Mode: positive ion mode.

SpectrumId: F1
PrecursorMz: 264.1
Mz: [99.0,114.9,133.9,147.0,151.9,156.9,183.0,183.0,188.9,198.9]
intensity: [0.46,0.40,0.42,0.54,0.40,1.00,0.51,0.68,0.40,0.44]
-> Reads as inorganic or metal-containing ion. A better scan would help confirm this. Eluted at 892 s. Collision energy 15.

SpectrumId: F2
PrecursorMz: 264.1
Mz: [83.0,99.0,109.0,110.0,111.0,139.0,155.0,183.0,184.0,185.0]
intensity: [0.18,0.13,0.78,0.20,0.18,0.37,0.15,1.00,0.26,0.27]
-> Reads as inorganic or metal-containing ion. Eluted at 873 s. Collision energy 15.

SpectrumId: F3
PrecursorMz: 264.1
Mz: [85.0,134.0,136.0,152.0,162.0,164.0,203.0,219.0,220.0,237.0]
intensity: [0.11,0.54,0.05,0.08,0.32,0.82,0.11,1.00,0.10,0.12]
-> Probably not a sample metabolite as such: calcium adduct ion, CaC9H24N2O2S+. Eluted at 309 s. Collision energy 15.

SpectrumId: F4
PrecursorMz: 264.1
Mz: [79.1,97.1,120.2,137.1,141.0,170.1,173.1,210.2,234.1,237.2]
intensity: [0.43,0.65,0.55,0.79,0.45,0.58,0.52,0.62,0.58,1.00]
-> Reads as inorganic or metal-containing ion. A better scan would help confirm this. Eluted at 860 s. Collision energy 15.

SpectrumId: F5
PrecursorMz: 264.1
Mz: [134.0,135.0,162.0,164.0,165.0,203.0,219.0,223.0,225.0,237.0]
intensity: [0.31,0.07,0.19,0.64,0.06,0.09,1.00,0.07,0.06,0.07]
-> Probably not a sample metabolite as such: calcium adduct ion, CaC9H24N2O2S+. Eluted at 313 s. Collision energy 15.

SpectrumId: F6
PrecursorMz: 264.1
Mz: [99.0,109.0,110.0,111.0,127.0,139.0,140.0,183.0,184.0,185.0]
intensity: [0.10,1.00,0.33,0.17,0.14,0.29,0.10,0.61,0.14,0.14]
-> Reads as inorganic or metal-containing ion. Eluted at 871 s. Collision energy 15.

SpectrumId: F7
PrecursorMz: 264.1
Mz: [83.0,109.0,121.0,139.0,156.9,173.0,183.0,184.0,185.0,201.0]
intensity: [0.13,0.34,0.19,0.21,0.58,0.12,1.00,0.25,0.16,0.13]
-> Reads as inorganic or metal-containing ion. A better scan would help confirm this. Eluted at 886 s. Collision energy 15.

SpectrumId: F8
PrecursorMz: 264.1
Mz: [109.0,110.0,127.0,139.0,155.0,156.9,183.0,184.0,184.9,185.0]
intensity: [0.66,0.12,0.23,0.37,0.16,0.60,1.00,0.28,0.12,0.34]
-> Reads as inorganic or metal-containing ion. A better scan would help confirm this. Eluted at 879 s. Collision energy 15.

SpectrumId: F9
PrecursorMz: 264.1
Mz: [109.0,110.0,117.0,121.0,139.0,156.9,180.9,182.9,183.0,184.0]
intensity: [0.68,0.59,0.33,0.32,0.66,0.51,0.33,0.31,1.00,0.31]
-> Reads as inorganic or metal-containing ion. A better scan would help confirm this. Eluted at 890 s. Collision energy 15.

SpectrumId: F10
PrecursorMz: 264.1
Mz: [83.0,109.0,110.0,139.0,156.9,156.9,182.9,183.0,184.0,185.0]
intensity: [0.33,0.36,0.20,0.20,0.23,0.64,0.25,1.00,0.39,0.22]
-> Reads as inorganic or metal-containing ion. A better scan would help confirm this. Eluted at 884 s. Collision energy 15.

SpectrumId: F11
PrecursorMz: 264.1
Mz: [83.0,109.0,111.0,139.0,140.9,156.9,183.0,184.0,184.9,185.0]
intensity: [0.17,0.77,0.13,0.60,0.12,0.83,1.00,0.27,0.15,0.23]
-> Reads as inorganic or metal-containing ion. Eluted at 881 s. Collision energy 15.

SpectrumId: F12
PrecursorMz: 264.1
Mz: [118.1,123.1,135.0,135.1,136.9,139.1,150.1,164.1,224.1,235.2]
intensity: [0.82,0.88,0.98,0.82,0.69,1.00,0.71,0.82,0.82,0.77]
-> Reads as inorganic or metal-containing ion. A better scan would help confirm this. Eluted at 865 s. Collision energy 15.

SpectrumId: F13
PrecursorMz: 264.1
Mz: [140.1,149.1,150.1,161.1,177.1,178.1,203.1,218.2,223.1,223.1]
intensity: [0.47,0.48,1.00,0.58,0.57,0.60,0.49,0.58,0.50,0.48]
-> Reads as inorganic or metal-containing ion. A better scan would help confirm this. Eluted at 863 s. Collision energy 15.

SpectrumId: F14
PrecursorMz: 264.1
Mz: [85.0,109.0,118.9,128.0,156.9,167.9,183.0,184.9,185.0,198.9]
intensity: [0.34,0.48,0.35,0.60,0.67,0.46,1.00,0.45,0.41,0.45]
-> Reads as inorganic or metal-containing ion. A better scan would help confirm this. Eluted at 888 s. Collision energy 15.

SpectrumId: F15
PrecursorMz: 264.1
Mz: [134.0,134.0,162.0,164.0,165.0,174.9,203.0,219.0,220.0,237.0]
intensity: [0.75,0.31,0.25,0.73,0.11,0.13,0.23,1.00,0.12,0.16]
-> Probably not a sample metabolite as such: calcium adduct ion, CaC9H24N2O2S+. Eluted at 307 s. Collision energy 15.

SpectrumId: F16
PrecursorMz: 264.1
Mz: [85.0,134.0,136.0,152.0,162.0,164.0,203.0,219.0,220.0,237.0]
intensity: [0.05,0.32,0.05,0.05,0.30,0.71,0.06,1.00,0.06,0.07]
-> Probably not a sample metabolite as such: calcium adduct ion, CaC9H24N2O2S+. Eluted at 311 s. Collision energy 15.

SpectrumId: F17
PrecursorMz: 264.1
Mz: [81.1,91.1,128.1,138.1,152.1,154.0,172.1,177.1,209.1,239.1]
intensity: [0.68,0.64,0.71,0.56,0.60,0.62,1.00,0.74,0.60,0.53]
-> Reads as inorganic or metal-containing ion. A better scan would help confirm this. Eluted at 869 s. Collision energy 15.

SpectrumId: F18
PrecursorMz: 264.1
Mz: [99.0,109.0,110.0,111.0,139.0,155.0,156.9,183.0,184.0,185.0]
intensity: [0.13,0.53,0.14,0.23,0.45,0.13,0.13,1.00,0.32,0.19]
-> Reads as inorganic or metal-containing ion. Eluted at 877 s. Collision energy 15.

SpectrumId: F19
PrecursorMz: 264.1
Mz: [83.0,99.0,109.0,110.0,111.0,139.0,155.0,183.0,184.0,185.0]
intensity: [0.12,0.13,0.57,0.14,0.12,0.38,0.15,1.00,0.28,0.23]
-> Reads as inorganic or metal-containing ion. Eluted at 875 s. Collision energy 15.

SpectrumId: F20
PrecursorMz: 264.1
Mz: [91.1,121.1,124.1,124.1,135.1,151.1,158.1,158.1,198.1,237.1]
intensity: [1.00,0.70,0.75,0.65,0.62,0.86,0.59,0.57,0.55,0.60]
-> Reads as inorganic or metal-containing ion. A better scan would help confirm this. Eluted at 867 s. Collision energy 15.

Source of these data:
Instrument: Waters SYNAPT G2-S
